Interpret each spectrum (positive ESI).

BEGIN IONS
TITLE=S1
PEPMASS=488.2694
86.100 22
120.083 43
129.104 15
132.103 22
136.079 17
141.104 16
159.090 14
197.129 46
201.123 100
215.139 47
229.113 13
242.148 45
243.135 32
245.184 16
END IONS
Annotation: Likely formula C21H37N5O8 ([M+H]+, ion C21H38N5O8+). A better scan would help confirm this. Estimated probability 0.84. Retention time: 3.5 min.
Peak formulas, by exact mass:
- m/z 197.129 C10H17N2O2+
- m/z 201.123 C9H17N2O3+
- m/z 215.139 C10H19N2O3+
- m/z 229.113 C5H17N4O6+
- m/z 243.135 C11H19N2O4+

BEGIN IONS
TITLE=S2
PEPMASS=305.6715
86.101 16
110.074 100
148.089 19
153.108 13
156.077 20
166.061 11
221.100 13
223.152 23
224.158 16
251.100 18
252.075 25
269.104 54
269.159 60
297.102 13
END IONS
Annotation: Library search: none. No confident formula. Retention time: 3.4 min.

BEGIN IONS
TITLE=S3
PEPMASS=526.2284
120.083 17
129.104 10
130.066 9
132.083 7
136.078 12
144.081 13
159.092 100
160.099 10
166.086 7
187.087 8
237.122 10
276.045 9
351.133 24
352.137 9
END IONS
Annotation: Likely formula C26H31N5O7 ([M+H]+, ion C26H32N5O7+). Class: Polypeptides. Estimated probability 0.90. Retention time: 3.5 min.
Peak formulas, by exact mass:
- m/z 130.066 C9H8N+
- m/z 144.081 C10H10N+
- m/z 159.092 C10H11N2+
- m/z 166.086 C9H12NO2+
- m/z 187.087 C11H11N2O+
- m/z 351.133 C20H19N2O4+ loss of C6H13N3O3
Possible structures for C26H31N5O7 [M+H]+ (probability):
- CC(O)C(NC(=O)CN)C(=O)NC(Cc1c[nH]c2ccccc12)C(=O)NC(Cc1ccc(O)cc1)C(=O)O (in silico), p=19%
- not listed, p=81%

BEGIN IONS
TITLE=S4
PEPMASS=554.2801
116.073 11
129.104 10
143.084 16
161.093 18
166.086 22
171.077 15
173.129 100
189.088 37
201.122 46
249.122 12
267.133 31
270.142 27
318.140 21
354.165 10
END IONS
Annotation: Likely formula C25H39N5O9 ([M+H]+, ion C25H40N5O9+). Estimated probability 0.82. Retention time: 3.4 min.
Peak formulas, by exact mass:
- m/z 166.086 C9H12NO2+
- m/z 171.077 C7H11N2O3+
- m/z 173.129 C8H17N2O2+
- m/z 189.088 C7H13N2O4+
- m/z 267.133 C13H19N2O4+
- m/z 318.140 C11H20N5O6+
- m/z 354.165 C16H24N3O6+
Possible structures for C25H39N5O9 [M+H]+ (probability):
- CC(C)CC(NC(=O)C(N)CO)C(=O)NC(CO)C(=O)NC(C(=O)NC(Cc1ccccc1)C(=O)O)C(C)O (in silico), p=7%
- CCC(C)C(NC(=O)C(N)CO)C(=O)NC(CO)C(=O)NC(C(=O)NC(Cc1ccccc1)C(=O)O)C(C)O (in silico), p=4%
- not listed, p=89%

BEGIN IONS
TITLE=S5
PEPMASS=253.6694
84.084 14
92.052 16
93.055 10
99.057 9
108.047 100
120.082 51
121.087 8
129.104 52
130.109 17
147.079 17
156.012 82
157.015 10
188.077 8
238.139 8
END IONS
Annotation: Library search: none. No confident formula. Retention time: 3.4 min.

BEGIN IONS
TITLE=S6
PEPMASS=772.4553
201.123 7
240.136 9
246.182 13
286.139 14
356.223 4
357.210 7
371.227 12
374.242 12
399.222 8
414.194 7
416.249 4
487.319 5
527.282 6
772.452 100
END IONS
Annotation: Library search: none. No confident formula. Retention time: 3.2 min.

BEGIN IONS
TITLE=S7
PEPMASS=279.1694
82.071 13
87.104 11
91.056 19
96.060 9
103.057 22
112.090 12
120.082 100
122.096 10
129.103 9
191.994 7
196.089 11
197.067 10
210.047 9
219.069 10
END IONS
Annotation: Composition C15H23N2O3+; not identified further. Retention time: 3.2 min.

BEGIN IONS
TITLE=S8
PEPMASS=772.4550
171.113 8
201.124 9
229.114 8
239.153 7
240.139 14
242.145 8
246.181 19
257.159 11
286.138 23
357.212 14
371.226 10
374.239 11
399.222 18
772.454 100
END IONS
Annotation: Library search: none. No confident formula. Retention time: 3.2 min.

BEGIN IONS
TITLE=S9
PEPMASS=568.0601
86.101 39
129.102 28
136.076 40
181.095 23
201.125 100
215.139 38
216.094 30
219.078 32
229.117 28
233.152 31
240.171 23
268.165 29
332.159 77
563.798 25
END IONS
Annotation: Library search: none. No confident formula. Low-mass fragments fit 136.076 C8H10NO+, 129.102 C6H13N2O+. Commonly read as 136.076 (tyrosine immonium), though other structures fit. Retention time: 3.4 min.

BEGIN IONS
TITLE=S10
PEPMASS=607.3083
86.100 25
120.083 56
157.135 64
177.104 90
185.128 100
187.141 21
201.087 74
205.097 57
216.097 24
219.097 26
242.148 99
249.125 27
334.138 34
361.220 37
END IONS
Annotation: Likely formula C28H42N6O9 ([M+H]+, ion C28H43N6O9+). Estimated probability 0.77. Retention time: 3.5 min.
Peak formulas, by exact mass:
- m/z 185.128 C9H17N2O2+
- m/z 201.087 C8H13N2O4+
- m/z 205.097 C11H13N2O2+
- m/z 219.097 C8H15N2O5+
- m/z 242.148 C9H18N6O2+•
- m/z 249.125 C16H15N3+•
Possible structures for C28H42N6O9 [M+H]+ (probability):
- CC(C)CC(NC(=O)C(C)N)C(=O)NCC(=O)NC(Cc1ccccc1)C(=O)NC(CCC(=O)O)C(=O)NC(C)C(=O)O (in silico), p=11%
- not listed, p=89%

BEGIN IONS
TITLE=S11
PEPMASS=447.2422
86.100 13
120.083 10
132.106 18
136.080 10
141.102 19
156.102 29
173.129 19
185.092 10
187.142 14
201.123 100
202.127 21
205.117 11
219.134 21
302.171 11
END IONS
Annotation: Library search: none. No confident formula. Low-mass fragments fit 156.102 C8H14NO2+, 141.102 C7H13N2O+. Retention time: 3.4 min.

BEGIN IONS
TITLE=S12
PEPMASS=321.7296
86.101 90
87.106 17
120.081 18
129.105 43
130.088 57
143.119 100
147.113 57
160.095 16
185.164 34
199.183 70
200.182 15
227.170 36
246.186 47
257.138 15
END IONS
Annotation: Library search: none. No confident formula. Low-mass fragments fit 120.081 C8H10N+. Commonly read as 120.081 (phenylalanine immonium), though other structures fit. Retention time: 3.5 min.

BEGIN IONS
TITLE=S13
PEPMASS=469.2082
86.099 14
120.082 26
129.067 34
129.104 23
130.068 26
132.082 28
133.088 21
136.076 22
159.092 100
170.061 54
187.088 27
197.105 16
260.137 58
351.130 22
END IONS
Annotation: Likely formula C24H28N4O6 ([M+H]+, ion C24H29N4O6+). A better scan would help confirm this. Estimated probability 0.75. Retention time: 3.5 min.
Peak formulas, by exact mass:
- m/z 136.076 C8H10NO+
- m/z 159.092 C10H11N2+
- m/z 170.061 C11H8NO+
- m/z 197.105 C10H15NO3+•
- m/z 351.130 C15H19N4O6+ loss of C9H10
Possible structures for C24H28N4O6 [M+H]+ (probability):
- CC(O)C(N)C(=O)NC(Cc1c[nH]c2ccccc12)C(=O)NC(Cc1ccc(O)cc1)C(=O)O, p=14%
- CC(O)C(NC(=O)C(N)Cc1c[nH]c2ccccc12)C(=O)NC(Cc1ccc(O)cc1)C(=O)O, p=11%
- CC(O)C(NC(=O)C(Cc1ccc(O)cc1)NC(=O)C(N)Cc1c[nH]c2ccccc12)C(=O)O, p=3%
- not listed, p=72%

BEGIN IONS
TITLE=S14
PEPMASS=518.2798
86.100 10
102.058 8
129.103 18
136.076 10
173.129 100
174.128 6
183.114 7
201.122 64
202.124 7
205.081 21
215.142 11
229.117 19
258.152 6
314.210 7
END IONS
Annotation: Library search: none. No confident formula. Low-mass fragments fit 174.128 C12H16N+, 136.076 C8H10NO+, 129.103 C6H13N2O+. Retention time: 3.3 min.

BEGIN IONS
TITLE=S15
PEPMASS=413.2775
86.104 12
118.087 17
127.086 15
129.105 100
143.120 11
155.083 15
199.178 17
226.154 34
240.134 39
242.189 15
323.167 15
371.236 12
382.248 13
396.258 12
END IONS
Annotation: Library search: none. No confident formula. Low-mass fragments fit 118.087 C5H12NO2+. Retention time: 3.3 min.

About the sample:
Organism or sample type: Homo sapiens
MS platform: maXis
Study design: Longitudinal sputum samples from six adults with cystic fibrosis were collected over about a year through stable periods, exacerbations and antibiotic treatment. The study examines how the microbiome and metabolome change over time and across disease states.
Material: sputum
Method: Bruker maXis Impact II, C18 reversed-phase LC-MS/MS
Extract: ethyl acetate and methanol
Clinical group: cystic fibrosis
Title: Longitudinal CF Sputum Samples
MassIVE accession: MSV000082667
